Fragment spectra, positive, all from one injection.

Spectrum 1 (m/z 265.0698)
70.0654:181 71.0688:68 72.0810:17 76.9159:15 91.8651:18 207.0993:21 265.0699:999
Ion formula C12H10N4NaO2+; adduct and structure open. Another ion of the same compound would help confirm this. Retention 3.2 min.

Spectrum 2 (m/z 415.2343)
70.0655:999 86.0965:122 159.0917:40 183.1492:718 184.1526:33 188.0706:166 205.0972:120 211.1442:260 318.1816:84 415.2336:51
Tentatively CCC(C)C(NC(=O)C1CCCN1)C(=O)NC(Cc1c[nH]c2ccccc12)C(=O)O or a related isomer (C22H30N4O4, [M+H]+). Confidence 0.53. Retention 3.3 min.
Possible structures for C22H30N4O4 [M+H]+ (probability): CC(C)CC(NC(=O)C1CCCN1)C(=O)NC(Cc1c[nH]c2ccccc12)C(=O)O: 0.23 | CCC(C)C(NC(=O)C1CCCN1)C(=O)NC(Cc1c[nH]c2ccccc12)C(=O)O: 0.10 | other: 0.67
Assigned peaks: 70.0655: C4H8N+ | 86.0965: C5H12N+ | 159.0917: C10H11N2+ | 183.1492: C10H19N2O+ | 188.0706: C11H10NO2+ | 205.0972: C11H13N2O2+ | 211.1442: C11H19N2O2+ | 318.1816: C17H24N3O3+ (loss of C5H7NO) | 415.2336: precursor

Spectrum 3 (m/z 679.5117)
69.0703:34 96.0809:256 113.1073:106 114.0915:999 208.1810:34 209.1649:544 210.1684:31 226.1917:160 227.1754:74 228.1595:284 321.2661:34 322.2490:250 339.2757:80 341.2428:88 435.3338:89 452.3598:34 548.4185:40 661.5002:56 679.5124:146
Tentatively O=C1CCCCCNC(=O)CCCCCNC(=O)CCCCCNC(=O)CCCCCNC(=O)CCCCCNC(=O)CCCCCN1 (C36H66N6O6, [M+H]+). This scan alone may not settle the call. Confidence 0.69. Retention 3.3 min.
Possible structures for C36H66N6O6 [M+H]+ (probability): O=C1CCCCCNC(=O)CCCCCNC(=O)CCCCCNC(=O)CCCCCNC(=O)CCCCCNC(=O)CCCCCN1: 0.69 | other: 0.31
Assigned peaks: 96.0809: C6H10N+ | 113.1073: C6H13N2+ | 114.0915: C6H12NO+ | 209.1649: C12H21N2O+ | 226.1917: C12H24N3O+ | 227.1754: C12H23N2O2+ | 228.1595: C12H22NO3+ | 322.2490: C18H32N3O2+ | 339.2757: C18H35N4O2+ | 435.3338: C24H43N4O3+ | 548.4185: C30H54N5O4+ | 661.5002: C36H65N6O5+ (loss of H2O) | 679.5124: precursor

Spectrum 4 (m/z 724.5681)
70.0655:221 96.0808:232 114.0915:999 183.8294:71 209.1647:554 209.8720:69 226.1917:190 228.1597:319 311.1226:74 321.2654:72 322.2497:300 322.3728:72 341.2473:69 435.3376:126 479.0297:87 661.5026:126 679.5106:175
Losses from the precursor: C2H7N to 679.5106. Low-mass fragments fit 114.0915 C6H12NO+, 96.0808 C6H10N+, 70.0655 C4H8N+. Retention 3.4 min.

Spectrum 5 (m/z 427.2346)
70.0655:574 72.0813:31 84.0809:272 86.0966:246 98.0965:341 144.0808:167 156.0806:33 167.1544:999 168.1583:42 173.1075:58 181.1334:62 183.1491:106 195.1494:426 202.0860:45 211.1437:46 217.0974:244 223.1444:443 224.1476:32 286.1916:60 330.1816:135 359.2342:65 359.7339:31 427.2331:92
Ion C23H31N4O4+, likely [M+H]+ of C23H30N4O4; structure open. Confidence 0.72. Retention 3.4 min.
Assigned peaks: 70.0655: C4H8N+ | 84.0809: C5H10N+ | 86.0966: C5H12N+ | 98.0965: C6H12N+ | 144.0808: C10H10N+ | 167.1544: C10H19N2+ | 173.1075: C11H13N2+ | 181.1334: C10H17N2O+ | 183.1491: C10H19N2O+ | 195.1494: C11H19N2O+ | 202.0860: C12H12NO2+ | 211.1437: C11H19N2O2+ | 217.0974: C12H13N2O2+ | 223.1444: C12H19N2O2+ | 286.1916: C17H24N3O+ | 330.1816: C18H24N3O3+ (loss of C5H7NO) | 359.2342: C21H31N2O3+ (loss of C2N2O) | 427.2331: precursor

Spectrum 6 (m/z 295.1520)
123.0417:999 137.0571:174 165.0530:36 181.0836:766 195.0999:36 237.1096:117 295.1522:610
Ion formula probably C14H24NaO5+. Confidence 0.75. Retention 3.4 min.
Assigned peaks: 123.0417: C5H8NaO2+ | 137.0571: C6H10NaO2+ | 181.0836: C8H14NaO3+ | 237.1096: C11H18NaO4+ (loss of C3H6O) | 295.1522: precursor

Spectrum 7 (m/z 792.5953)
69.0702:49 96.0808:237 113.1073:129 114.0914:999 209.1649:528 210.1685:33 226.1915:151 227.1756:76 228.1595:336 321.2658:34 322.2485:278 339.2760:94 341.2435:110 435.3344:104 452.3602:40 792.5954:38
Low-mass fragments fit 114.0914 C6H12NO+, 113.1073 C6H13N2+, 96.0808 C6H10N+. Retention 3.5 min.

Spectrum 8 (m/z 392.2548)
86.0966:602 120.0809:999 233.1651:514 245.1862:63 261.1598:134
Tentatively Phe-Leu-Leu, CC(C)CC(NC(=O)C(CC(C)C)NC(=O)C(N)Cc1ccccc1)C(=O)O or a related isomer (C21H33N3O4, [M+H]+). Confidence 0.53. Retention 3.5 min.
Possible structures for C21H33N3O4 [M+H]+ (probability): Phe-Leu-Leu, CC(C)CC(NC(=O)C(CC(C)C)NC(=O)C(N)Cc1ccccc1)C(=O)O: 0.34 | Phe-Leu-Ile, CCC(C)C(NC(=O)C(CC(C)C)NC(=O)C(N)Cc1ccccc1)C(=O)O: 0.14 | Phe-Ile-Leu, CCC(C)C(NC(=O)C(N)Cc1ccccc1)C(=O)NC(CC(C)C)C(=O)O: 0.08 | Phe-Ile-Ile, CCC(C)C(NC(=O)C(NC(=O)C(N)Cc1ccccc1)C(C)CC)C(=O)O: 0.05 | other: 0.39
Assigned peaks: 86.0966: C5H12N+ | 120.0809: C8H10N+ | 233.1651: C14H21N2O+ | 245.1862: C12H25N2O3+ | 261.1598: C15H21N2O2+

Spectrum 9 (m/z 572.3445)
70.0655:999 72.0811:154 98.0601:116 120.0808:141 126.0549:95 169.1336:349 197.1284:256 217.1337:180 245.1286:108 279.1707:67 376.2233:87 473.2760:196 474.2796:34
Tentatively CC(C)CC(NC(=O)C(Cc1ccccc1)NC(=O)C1CCCN1C(=O)C1CCCN1C(=O)C(N)C(C)C)C(=O)O or a related isomer (C30H45N5O6, [M+H]+). Confidence 0.62. Retention 3.5 min.
Possible structures for C30H45N5O6 [M+H]+ (probability): CC(C)CC(NC(=O)C(Cc1ccccc1)NC(=O)C1CCCN1C(=O)C1CCCN1C(=O)C(N)C(C)C)C(=O)O: 0.62 | other: 0.38
Assigned peaks: 70.0655: C4H8N+ | 72.0811: C4H10N+ | 98.0601: C5H8NO+ | 120.0808: C8H10N+ | 126.0549: C6H8NO2+ | 169.1336: C9H17N2O+ | 197.1284: C10H17N2O2+ | 217.1337: C13H17N2O+ | 245.1286: C14H17N2O2+ | 279.1707: C15H23N2O3+ | 376.2233: C20H30N3O4+ | 473.2760: C25H37N4O5+ (loss of C5H9NO)

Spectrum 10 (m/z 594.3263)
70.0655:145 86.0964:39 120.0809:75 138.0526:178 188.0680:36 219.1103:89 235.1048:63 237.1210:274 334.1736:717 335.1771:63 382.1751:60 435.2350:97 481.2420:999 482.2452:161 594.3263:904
Tentatively CC(C)CC(NC(=O)C(Cc1ccccc1)NC(=O)C1CCCN1C(=O)C1CCCN1C(=O)C(N)C(C)C)C(=O)O or a related isomer (C30H45N5O6, [M+Na]+). Class: Polypeptides. Confidence 0.52. Retention 3.6 min.
Possible structures for C30H45N5O6 [M+Na]+ (probability): CC(C)CC(NC(=O)C(Cc1ccccc1)NC(=O)C1CCCN1C(=O)C1CCCN1C(=O)C(N)C(C)C)C(=O)O: 0.37 | CCC(C)C(NC(=O)C(Cc1ccccc1)NC(=O)C1CCCN1C(=O)C1CCCN1C(=O)C(N)C(C)C)C(=O)O (in silico): 0.07 | other: 0.56
Assigned peaks: 70.0655: C4H8N+ | 120.0809: C8H10N+ | 138.0526: C5H9NNaO2+ | 219.1103: C10H16N2NaO2+ | 237.1210: C10H18N2NaO3+ | 334.1736: C15H25N3NaO4+ | 481.2420: C24H34N4NaO5+ | 594.3263: precursor

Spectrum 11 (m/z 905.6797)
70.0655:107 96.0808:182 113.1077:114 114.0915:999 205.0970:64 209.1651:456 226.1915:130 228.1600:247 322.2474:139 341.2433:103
Low-mass fragments fit 114.0915 C6H12NO+, 113.1077 C6H13N2+, 96.0808 C6H10N+, 70.0655 C4H8N+. Retention 3.6 min.

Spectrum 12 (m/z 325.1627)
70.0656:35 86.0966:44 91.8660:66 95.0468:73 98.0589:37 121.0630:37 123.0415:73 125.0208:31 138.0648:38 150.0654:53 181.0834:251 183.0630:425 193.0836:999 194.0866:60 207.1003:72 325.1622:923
Ion C15H26NaO6+, likely [M+Na]+ of C15H26O6; structure open. Confidence 0.89. Retention 3.6 min.
Assigned peaks: 95.0468: C4H8NaO+ | 123.0415: C5H8NaO2+ | 181.0834: C8H14NaO3+ | 183.0630: C7H12NaO4+ | 193.0836: C9H14NaO3+ | 207.1003: C10H16NaO3+ | 325.1622: precursor

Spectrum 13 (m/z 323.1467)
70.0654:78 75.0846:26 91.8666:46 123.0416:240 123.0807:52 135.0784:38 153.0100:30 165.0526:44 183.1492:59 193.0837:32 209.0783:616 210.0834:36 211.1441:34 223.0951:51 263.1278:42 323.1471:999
Low-mass fragments fit 123.0807 C8H11O+, 70.0654 C4H8N+. Retention 3.7 min.

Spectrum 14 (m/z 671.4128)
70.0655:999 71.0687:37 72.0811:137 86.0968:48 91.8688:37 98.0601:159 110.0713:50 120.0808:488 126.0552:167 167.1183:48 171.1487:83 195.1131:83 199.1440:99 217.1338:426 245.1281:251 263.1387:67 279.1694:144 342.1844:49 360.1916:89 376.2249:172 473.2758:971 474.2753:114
Tentatively CC(C)CC(NC(=O)C(Cc1ccccc1)NC(=O)C1CCCN1C(=O)C1CCCN1C(=O)C(NC(=O)C(N)C(C)C)C(C)C)C(=O)O or a related isomer (C35H54N6O7, [M+H]+). Class: Polypeptides. Confidence 0.61. Retention 3.8 min.
Possible structures for C35H54N6O7 [M+H]+ (probability): CC(C)CC(NC(=O)C(Cc1ccccc1)NC(=O)C1CCCN1C(=O)C1CCCN1C(=O)C(NC(=O)C(N)C(C)C)C(C)C)C(=O)O: 0.61 | CCC(C)C(NC(=O)C(Cc1ccccc1)NC(=O)C1CCCN1C(=O)C1CCCN1C(=O)C(NC(=O)C(N)C(C)C)C(C)C)C(=O)O (in silico): 0.04 | other: 0.35
Assigned peaks: 70.0655: C4H8N+ | 72.0811: C4H10N+ | 86.0968: C5H12N+ | 98.0601: C5H8NO+ | 110.0713: C5H8N3+ | 120.0808: C8H10N+ | 126.0552: C6H8NO2+ | 167.1183: C9H15N2O+ | 171.1487: C9H19N2O+ | 195.1131: C10H15N2O2+ | 199.1440: C10H19N2O2+ | 217.1338: C13H17N2O+ | 245.1281: C14H17N2O2+ | 263.1387: C14H19N2O3+ | 279.1694: C13H21N5O2+• | 360.1916: C19H26N3O4+ | 376.2249: C22H32O5+• | 473.2758: C25H37N4O5+

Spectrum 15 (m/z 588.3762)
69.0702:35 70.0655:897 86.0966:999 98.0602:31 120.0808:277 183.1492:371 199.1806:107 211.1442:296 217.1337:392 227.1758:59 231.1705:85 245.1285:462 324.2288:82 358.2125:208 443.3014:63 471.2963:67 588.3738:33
Tentatively CCC(C)C(NC(=O)C1CCCN1C(=O)C(N)Cc1ccccc1)C(=O)NC(CC(C)C)C(=O)NC(C(=O)O)C(C)C or a related isomer (C31H49N5O6, [M+H]+). Confidence 0.53. Retention 3.8 min.
Possible structures for C31H49N5O6 [M+H]+ (probability): CCC(C)C(NC(=O)C(NC(=O)C1CCCN1C(=O)C(N)Cc1ccccc1)C(C)CC)C(=O)NC(C(=O)O)C(C)C: 0.30 | CCC(C)C(NC(=O)C1CCCN1C(=O)C(N)Cc1ccccc1)C(=O)NC(CC(C)C)C(=O)NC(C(=O)O)C(C)C: 0.08 | other: 0.62
Assigned peaks: 70.0655: C4H8N+ | 86.0966: C5H12N+ | 120.0808: C8H10N+ | 183.1492: C10H19N2O+ | 199.1806: C11H23N2O+ | 211.1442: C11H19N2O2+ | 217.1337: C13H17N2O+ | 227.1758: C12H23N2O2+ | 231.1705: C11H23N2O3+ | 245.1285: C14H17N2O2+ | 324.2288: C17H30N3O3+ | 358.2125: C20H28N3O3+ | 443.3014: C25H39N4O3+ | 471.2963: C26H39N4O4+ | 588.3738: precursor

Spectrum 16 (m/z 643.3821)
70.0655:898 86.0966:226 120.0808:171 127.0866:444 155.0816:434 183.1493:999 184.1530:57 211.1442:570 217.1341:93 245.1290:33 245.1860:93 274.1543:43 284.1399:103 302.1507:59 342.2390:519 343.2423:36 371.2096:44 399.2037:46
Tentatively CCC(C)C(NC(=O)C1CCCN1C(=O)C(Cc1ccccc1)NC(=O)C1CCCN1C(=O)CN)C(=O)NC(CC(C)C)C(=O)O or a related isomer (C33H50N6O7, [M+H]+). Class: Polypeptides. Confidence 0.52. Retention 3.8 min.
Possible structures for C33H50N6O7 [M+H]+ (probability): CCC(C)C(NC(=O)C(NC(=O)C1CCCN1C(=O)C(Cc1ccccc1)NC(=O)C1CCCN1C(=O)CN)C(C)CC)C(=O)O: 0.20 | CCC(C)C(NC(=O)C1CCCN1C(=O)C(Cc1ccccc1)NC(=O)C1CCCN1C(=O)CN)C(=O)NC(CC(C)C)C(=O)O: 0.08 | other: 0.72
Assigned peaks: 70.0655: C4H8N+ | 86.0966: C5H12N+ | 120.0808: C8H10N+ | 127.0866: C6H11N2O+ | 155.0816: C7H11N2O2+ | 183.1493: C10H19N2O+ | 211.1442: C11H19N2O2+ | 217.1341: C13H17N2O+ | 245.1860: C12H25N2O3+ | 274.1543: C15H20N3O2+ | 284.1399: C16H18N3O2+ | 302.1507: C16H20N3O3+ | 342.2390: C17H32N3O4+ | 399.2037: C21H27N4O4+

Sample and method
Sample origin: Pseudomonas psychrophila
Mass spectrometer: Q Exactive
Preparation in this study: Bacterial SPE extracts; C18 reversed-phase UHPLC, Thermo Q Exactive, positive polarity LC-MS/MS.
Study design: Extracts of Pseudomonas psychrophila isolates from cheese were profiled by untargeted LC-MS/MS. Some cultures were grown with added iron (3 mM Fe), alongside blanks and standard mixes.
Sample metadata: method: C18 RP, positive, Q Exactive
Study: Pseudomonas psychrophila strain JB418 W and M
